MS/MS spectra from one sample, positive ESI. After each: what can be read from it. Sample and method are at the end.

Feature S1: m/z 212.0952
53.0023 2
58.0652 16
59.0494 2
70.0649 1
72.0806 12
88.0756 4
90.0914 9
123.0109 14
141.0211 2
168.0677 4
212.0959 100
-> Small ions: 90.0914 C4H12NO+, 88.0756 C4H10NO+, 72.0806 C4H10N+, 70.0649 C4H8N+, 59.0494 C3H7O+, 58.0652 C3H8N+. Retention time: 745 s.

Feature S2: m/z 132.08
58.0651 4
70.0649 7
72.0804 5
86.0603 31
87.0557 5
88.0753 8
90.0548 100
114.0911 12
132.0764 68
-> Small ions: 70.0649 C4H8N+. Retention time: 745 s.

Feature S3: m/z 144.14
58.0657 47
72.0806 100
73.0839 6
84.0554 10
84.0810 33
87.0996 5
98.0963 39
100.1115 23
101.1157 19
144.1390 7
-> Small ions: 98.0963 C6H12N+, 84.0810 C5H10N+, 72.0806 C4H10N+. Retention time: 747 s.

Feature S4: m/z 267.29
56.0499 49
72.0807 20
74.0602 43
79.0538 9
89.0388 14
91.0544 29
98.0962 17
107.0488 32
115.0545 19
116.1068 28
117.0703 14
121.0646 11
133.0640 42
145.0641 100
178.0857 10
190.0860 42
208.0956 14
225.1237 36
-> Small ions: 56.0499 C3H6N+. Retention time: 747 s.

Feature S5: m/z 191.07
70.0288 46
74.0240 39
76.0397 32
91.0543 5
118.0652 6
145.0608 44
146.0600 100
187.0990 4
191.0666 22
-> Small ions: 118.0652 C8H8N+, 70.0288 C3H4NO+. Retention time: 748 s.

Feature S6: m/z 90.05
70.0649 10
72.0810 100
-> No annotation. Retention time: 749 s.

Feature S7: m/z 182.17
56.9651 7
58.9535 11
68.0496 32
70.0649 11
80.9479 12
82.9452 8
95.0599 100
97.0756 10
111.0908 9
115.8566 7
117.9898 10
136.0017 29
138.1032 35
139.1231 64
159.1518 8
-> Unassigned. Retention time: 749 s.

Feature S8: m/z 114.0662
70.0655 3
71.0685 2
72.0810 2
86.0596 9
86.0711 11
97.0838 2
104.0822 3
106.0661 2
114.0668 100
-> Small ions: 86.0711 C3H8N3+, 86.0596 C4H8NO+, 70.0655 C4H8N+. Retention time: 749 s.

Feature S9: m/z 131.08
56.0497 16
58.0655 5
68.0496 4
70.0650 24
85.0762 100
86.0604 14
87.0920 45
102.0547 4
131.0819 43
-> Small ions: 87.0920 C4H11N2+, 86.0604 C4H8NO+, 85.0762 C4H9N2+, 70.0650 C4H8N+, 58.0655 C3H8N+, 56.0497 C3H6N+. Retention time: 750 s.

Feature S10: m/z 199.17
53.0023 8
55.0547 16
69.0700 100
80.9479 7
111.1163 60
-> Small ions: 111.1163 C8H15+, 69.0700 C5H9+, 55.0547 C4H7+. Retention time: 751 s.

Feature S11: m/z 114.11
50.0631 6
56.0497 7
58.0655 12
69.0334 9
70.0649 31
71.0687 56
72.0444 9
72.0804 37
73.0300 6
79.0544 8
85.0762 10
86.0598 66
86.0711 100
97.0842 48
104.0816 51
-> No confident match or formula. Retention time: 752 s.

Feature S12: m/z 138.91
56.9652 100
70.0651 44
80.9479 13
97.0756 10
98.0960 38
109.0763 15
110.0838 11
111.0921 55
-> Not annotated. Retention time: 752 s.

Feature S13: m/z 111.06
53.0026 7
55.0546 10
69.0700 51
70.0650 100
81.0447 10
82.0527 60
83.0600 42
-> Not annotated. Retention time: 753 s.

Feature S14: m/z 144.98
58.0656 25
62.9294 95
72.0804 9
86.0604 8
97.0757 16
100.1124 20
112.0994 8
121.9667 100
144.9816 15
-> Reads as inorganic or metal-containing ion. Retention time: 753 s.

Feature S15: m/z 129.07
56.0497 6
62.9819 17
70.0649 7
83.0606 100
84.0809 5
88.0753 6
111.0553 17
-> Not annotated. Retention time: 753 s.

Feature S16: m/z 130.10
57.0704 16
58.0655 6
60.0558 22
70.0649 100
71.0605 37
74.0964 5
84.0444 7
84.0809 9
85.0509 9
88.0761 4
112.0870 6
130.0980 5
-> Small ions: 57.0704 C4H9+. Retention time: 753 s.

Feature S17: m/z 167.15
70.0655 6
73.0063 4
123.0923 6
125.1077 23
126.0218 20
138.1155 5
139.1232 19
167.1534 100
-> No confident match or formula. Retention time: 753 s.

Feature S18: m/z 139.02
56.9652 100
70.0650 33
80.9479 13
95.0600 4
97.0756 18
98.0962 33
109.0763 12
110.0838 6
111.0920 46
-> Reads as inorganic or metal-containing ion. A better scan would help confirm this. Retention time: 754 s.

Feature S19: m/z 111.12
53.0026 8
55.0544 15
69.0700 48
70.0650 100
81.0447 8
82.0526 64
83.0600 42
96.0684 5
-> Unknown. Retention time: 754 s.

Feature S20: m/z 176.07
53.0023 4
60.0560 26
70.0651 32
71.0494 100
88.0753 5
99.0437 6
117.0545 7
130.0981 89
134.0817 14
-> Small ions: 71.0494 C4H7O+, 70.0651 C4H8N+. Retention time: 755 s.

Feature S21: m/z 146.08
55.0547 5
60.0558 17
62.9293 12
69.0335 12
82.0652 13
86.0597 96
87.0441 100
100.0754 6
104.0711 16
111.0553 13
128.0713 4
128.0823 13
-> Small ions: 104.0711 C4H10NO2+, 100.0754 C5H10NO+, 87.0441 C4H7O2+, 86.0597 C4H8NO+, 82.0652 C5H8N+, 69.0335 C4H5O+. Retention time: 755 s.

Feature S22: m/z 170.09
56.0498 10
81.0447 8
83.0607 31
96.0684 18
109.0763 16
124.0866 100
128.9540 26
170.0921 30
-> Small ions: 56.0498 C3H6N+. Retention time: 756 s.

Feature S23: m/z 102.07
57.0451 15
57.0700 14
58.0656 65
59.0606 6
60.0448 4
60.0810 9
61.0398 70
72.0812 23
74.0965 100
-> No confident match or formula. Retention time: 757 s.

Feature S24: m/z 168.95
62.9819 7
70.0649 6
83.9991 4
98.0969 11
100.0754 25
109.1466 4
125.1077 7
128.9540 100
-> Not annotated. Retention time: 758 s.

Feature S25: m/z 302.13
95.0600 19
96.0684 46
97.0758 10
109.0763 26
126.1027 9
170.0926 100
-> Small ions: 170.0926 C7H12N3O2+, 126.1027 C6H12N3+, 109.0763 C6H9N2+, 97.0758 C5H9N2+, 95.0600 C5H7N2+. Retention time: 758 s.

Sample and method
Sample origin: Homo sapiens
MS platform: Q Exactive
Smoking: NonSmoker
Extract: chloroform/methanol/water (1:3:1)
Clinical group: resistant hypertension patients
Method: pHILIC, Q Exactive, positive mode MS/MS
Material: urine
Study: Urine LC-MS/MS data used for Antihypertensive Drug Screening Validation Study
